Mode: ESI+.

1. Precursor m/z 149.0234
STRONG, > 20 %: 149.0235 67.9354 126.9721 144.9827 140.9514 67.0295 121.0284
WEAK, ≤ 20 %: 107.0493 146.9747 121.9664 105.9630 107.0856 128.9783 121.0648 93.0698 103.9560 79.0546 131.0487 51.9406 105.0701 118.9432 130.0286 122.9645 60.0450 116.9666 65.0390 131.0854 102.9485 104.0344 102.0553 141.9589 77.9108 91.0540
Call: Tentative composition C8H5O3+. This scan alone may not settle the call. Some main peaks are unassigned, so the spectrum may be mixed. tR 8.9 min.

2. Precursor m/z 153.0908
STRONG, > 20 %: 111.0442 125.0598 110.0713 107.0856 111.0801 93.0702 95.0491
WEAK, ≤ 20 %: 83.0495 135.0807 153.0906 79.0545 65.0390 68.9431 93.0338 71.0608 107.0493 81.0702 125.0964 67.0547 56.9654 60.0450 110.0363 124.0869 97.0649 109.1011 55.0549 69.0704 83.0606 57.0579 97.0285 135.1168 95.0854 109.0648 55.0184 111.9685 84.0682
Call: Tentative composition C9H13O2+. Estimated probability 0.78. tR 8.8 min.
Peak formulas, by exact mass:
m/z 153.0906 C9H13O2+ precursor
m/z 135.0807 C9H11O+ (H2O lost)
m/z 125.0964 C8H13O+ (CO lost)
m/z 125.0598 C7H9O2+ (C2H4 lost)
m/z 111.0801 C7H11O+ (C2H2O lost)
m/z 111.0442 C6H7O2+ (C3H6 lost)
m/z 109.1011 C8H13+ (CO2 lost)
m/z 107.0856 C8H11+ (CH2O2 lost)
m/z 107.0493 C7H7O+ (C2H6O lost)
m/z 97.0649 C6H9O+ (C3H4O lost)
m/z 97.0285 C5H5O2+ (C4H8 lost)
m/z 95.0491 C6H7O+ (C3H6O lost)
m/z 93.0702 C7H9+ (C2H4O2 lost)
m/z 93.0338 C6H5O+ (C3H8O lost)
m/z 83.0495 C5H7O+ (C4H6O lost)
m/z 81.0702 C6H9+ (C3H4O2 lost)
m/z 79.0545 C6H7+ (C3H6O2 lost)
m/z 69.0704 C5H9+ (C4H4O2 lost)
m/z 67.0547 C5H7+ (C4H6O2 lost)
m/z 65.0390 C5H5+ (C4H8O2 lost)
m/z 55.0549 C4H7+ (C5H6O2 lost)

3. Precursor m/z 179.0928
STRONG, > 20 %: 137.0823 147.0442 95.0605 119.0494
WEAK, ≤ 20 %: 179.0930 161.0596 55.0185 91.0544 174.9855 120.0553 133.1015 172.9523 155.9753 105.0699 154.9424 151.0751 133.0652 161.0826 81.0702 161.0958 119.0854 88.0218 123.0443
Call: Likely formula C8H10N4O ([M+H]+, ion C8H11N4O+). This scan alone may not settle the call. Estimated probability 0.85. tR 8.9 min.
Peak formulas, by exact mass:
m/z 179.0930 C8H11N4O+ precursor
m/z 161.0596 C8H7N3O+•
m/z 137.0823 C6H9N4+ (C2H2O lost)
m/z 95.0605 C5H7N2+ (C3H4N2O lost)
m/z 55.0185 C3H3O+

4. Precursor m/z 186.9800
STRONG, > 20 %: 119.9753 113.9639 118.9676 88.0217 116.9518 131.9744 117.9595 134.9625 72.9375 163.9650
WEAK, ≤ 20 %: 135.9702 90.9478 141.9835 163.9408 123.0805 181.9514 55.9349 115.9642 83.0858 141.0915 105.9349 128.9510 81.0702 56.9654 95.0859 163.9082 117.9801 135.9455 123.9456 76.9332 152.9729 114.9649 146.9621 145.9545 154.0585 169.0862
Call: Likely inorganic or metal-containing ion. Estimated probability 0.80. tR 8.9 min.

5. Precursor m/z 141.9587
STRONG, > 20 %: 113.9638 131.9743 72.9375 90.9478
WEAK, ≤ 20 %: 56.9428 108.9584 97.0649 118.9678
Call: Likely inorganic or metal-containing ion. Estimated probability 0.80. tR 8.9 min.

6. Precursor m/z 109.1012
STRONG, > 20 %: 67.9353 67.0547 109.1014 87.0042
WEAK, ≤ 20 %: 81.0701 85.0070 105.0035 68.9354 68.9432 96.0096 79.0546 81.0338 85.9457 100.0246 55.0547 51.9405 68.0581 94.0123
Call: The ion is C8H13+. Some main peaks are unassigned, so the spectrum may be mixed. tR 8.9 min.

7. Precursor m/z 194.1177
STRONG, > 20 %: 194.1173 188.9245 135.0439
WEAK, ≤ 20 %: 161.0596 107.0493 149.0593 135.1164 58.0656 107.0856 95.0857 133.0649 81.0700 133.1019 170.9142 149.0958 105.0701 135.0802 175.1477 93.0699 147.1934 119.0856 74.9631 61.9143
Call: Tentative composition C11H16NO2+. Estimated probability 0.89. tR 8.8 min.
Peak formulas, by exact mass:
m/z 194.1173 C11H16NO2+ precursor
m/z 149.0958 C10H13O+ (CH3NO lost)
m/z 149.0593 C9H9O2+ (C2H7N lost)
m/z 135.1164 C10H15+ (CHNO2 lost)
m/z 135.0802 C9H11O+ (C2H5NO lost)
m/z 135.0439 C8H7O2+ (C3H9N lost)
m/z 133.1019 C10H13+ (CH3NO2 lost)
m/z 133.0649 C9H9O+ (C2H7NO lost)
m/z 119.0856 C9H11+ (C2H5NO2 lost)
m/z 107.0856 C8H11+ (C3H5NO2 lost)
m/z 107.0493 C7H7O+ (C4H9NO lost)
m/z 105.0701 C8H9+ (C3H7NO2 lost)
m/z 95.0857 C7H11+ (C4H5NO2 lost)
m/z 93.0699 C7H9+
m/z 81.0700 C6H9+
m/z 58.0656 C3H8N+

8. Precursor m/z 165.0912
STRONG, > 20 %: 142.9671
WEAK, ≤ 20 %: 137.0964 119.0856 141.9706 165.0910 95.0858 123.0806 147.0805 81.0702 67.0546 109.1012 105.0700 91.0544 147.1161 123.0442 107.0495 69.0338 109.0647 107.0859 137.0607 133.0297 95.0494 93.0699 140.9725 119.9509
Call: The ion is C10H13O2+. Some main peaks are unassigned, so the spectrum may be mixed. tR 8.9 min.

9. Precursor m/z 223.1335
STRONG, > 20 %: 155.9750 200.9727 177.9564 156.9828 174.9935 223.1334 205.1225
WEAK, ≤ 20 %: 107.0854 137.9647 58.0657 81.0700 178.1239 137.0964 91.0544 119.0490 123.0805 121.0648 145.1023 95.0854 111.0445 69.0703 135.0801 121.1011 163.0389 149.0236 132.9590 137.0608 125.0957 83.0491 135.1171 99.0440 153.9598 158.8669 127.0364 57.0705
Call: The ion is C13H19O3+. This scan alone may not settle the call. Some main peaks are unassigned, so the spectrum may be mixed. tR 8.9 min.

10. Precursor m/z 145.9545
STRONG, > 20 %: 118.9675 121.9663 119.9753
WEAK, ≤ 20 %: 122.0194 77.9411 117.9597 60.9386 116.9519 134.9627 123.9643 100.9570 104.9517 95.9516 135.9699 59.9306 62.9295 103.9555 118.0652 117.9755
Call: Likely inorganic or metal-containing ion. Estimated probability 0.80. tR 8.8 min.

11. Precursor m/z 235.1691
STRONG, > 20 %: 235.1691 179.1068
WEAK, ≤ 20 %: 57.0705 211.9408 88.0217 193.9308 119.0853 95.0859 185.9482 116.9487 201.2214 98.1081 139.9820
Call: [M+H]+ of C15H22O2; a weak lead is 3,5-Ditert-butyl-4-hydroxybenzaldehyde, CC(C)(C)c1cc(C=O)cc(C(C)(C)C)c1O or something close to it. Estimated probability 0.60. tR 9.0 min.
Peak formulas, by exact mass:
m/z 235.1691 C15H23O2+ precursor
m/z 179.1068 C11H15O2+ (C4H8 lost)
m/z 119.0853 C9H11+
m/z 95.0859 C7H11+
m/z 57.0705 C4H9+
Structure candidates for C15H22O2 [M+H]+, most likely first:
0.39 3,5-Ditert-butyl-4-hydroxybenzaldehyde, CC(C)(C)c1cc(C=O)cc(C(C)(C)C)c1O
0.08 3,5-Di-tert-butylsalicylaldehyde, CC(C)(C)c1cc(C=O)c(O)c(C(C)(C)C)c1
0.05 (2-butan-2-yl-6-propan-2-ylphenyl) acetate, CCC(C)c1cccc(C(C)C)c1OC(C)=O
0.48 none of these

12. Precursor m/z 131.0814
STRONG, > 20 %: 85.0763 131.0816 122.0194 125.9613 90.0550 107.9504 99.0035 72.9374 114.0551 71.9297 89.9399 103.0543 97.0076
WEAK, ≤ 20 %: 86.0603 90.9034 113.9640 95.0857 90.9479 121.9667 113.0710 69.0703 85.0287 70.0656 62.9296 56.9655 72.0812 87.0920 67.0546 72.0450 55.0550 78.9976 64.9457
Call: The ion is C5H11N2O2+. Some main peaks are unassigned, so the spectrum may be mixed. tR 9.0 min.

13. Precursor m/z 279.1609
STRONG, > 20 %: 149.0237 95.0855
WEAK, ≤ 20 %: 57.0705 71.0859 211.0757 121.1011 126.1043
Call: Likely formula C16H22O4 ([M+H]+, ion C16H23O4+). Estimated probability 0.96. tR 8.9 min.
Peak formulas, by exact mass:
m/z 149.0237 C8H5O3+
m/z 121.1011 C9H13+
m/z 95.0855 C7H11+
m/z 71.0859 C5H11+
m/z 57.0705 C4H9+
Structure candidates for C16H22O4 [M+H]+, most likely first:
0.30 Dibutyl phthalate, CCCCOC(=O)c1ccccc1C(=O)OCCCC
0.07 Diisobutyl phthalate, CC(C)COC(=O)c1ccccc1C(=O)OCC(C)C
0.05 MEHP, CCCCC(CC)COC(=O)c1ccccc1C(=O)O
0.58 none of these

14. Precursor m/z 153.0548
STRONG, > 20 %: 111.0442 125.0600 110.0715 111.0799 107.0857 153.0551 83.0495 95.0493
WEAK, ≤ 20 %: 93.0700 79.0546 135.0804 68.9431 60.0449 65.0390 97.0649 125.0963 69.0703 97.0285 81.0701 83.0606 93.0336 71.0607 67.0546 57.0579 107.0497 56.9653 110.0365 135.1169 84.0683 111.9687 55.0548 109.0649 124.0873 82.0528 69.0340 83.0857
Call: Likely formula C8H8O3 ([M+H]+, ion C8H9O3+). Estimated probability 0.76. tR 8.8 min.
Peak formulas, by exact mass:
m/z 153.0551 C8H9O3+ precursor
m/z 125.0600 C7H9O2+ (CO lost)
m/z 111.0442 C6H7O2+ (C2H2O lost)
m/z 107.0497 C7H7O+ (CH2O2 lost)
m/z 97.0649 C6H9O+ (C2O2 lost)
m/z 97.0285 C5H5O2+ (C3H4O lost)
m/z 95.0493 C6H7O+ (C2H2O2 lost)
m/z 93.0336 C6H5O+ (C2H4O2 lost)
m/z 83.0495 C5H7O+ (C3H2O2 lost)
m/z 81.0701 C6H9+ (C2O3 lost)
m/z 79.0546 C6H7+ (C2H2O3 lost)
m/z 69.0703 C5H9+ (C3O3 lost)
m/z 67.0546 C5H7+ (C3H2O3 lost)
m/z 65.0390 C5H5+ (C3H4O3 lost)
Structure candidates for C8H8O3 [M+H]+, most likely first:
0.15 Vanillin, COc1cc(C=O)ccc1O
0.03 Ortho-Vanillin, COc1cccc(C=O)c1O
0.82 none of these

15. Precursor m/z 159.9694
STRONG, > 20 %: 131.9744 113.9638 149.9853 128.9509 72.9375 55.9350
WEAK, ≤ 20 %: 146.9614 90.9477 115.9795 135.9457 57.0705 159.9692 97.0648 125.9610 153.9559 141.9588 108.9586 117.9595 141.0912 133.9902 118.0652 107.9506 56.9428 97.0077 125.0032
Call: Likely inorganic or metal-containing ion. Estimated probability 0.80. tR 8.9 min.

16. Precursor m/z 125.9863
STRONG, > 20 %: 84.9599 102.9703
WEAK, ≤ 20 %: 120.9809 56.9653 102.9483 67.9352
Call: Probably not a sample metabolite as such: calcium adduct ion, CaC3H4NO2+. Estimated probability 0.65. tR 9.0 min.

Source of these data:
Species: Homo sapiens
MS platform: Q Exactive
Study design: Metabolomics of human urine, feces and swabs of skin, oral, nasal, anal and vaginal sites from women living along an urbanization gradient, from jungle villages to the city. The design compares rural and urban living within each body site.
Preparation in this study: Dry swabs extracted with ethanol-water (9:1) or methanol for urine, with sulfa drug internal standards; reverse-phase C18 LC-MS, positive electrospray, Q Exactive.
Clinical group: healthy
Method: C18 positive ESI, Q Exactive
Extract: ethanol-water (9:1)
Material: arm skin
Title: Amerindians UrbanizationGradient
Keywords: feces, urine, skin, urban
